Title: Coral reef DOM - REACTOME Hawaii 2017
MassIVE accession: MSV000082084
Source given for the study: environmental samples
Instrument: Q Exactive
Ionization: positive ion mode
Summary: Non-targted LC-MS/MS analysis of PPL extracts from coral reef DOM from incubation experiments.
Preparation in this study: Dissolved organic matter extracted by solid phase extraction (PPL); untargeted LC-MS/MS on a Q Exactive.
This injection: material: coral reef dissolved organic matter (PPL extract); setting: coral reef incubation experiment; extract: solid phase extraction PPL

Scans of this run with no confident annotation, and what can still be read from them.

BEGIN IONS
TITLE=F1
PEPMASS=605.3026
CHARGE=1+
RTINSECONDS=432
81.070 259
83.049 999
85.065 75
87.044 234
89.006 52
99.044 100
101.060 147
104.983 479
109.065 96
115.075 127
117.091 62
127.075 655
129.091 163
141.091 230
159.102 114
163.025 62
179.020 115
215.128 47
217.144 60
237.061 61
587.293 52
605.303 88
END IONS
Fragments with one fitting formula: 159.102 C8H15O3+, 109.065 C7H9O+, 87.044 C4H7O2+, 85.065 C5H9O+, 83.049 C5H7O+, 81.070 C6H9+. No confident formula. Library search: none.

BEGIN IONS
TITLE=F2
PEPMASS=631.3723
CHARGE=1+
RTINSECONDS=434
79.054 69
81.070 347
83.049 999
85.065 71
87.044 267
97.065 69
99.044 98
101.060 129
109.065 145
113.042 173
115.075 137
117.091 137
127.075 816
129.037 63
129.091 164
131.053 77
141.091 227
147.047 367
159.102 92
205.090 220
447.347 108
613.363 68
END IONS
Fragments with one fitting formula: 159.102 C8H15O3+, 141.091 C8H13O2+, 129.091 C7H13O2+, 127.075 C7H11O2+, 117.091 C6H13O2+, 115.075 C6H11O2+, 109.065 C7H9O+, 101.060 C5H9O2+, 99.044 C5H7O2+, 97.065 C6H9O+, 87.044 C4H7O2+, 85.065 C5H9O+, 83.049 C5H7O+, 81.070 C6H9+, 79.054 C6H7+. No confident formula. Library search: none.

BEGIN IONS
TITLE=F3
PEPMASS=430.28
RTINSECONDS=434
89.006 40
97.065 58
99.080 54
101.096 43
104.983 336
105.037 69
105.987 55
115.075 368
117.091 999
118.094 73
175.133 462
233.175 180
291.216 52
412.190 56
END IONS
Fragments with one fitting formula: 117.091 C6H13O2+, 115.075 C6H11O2+, 99.080 C6H11O+, 97.065 C6H9O+. No confident formula. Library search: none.
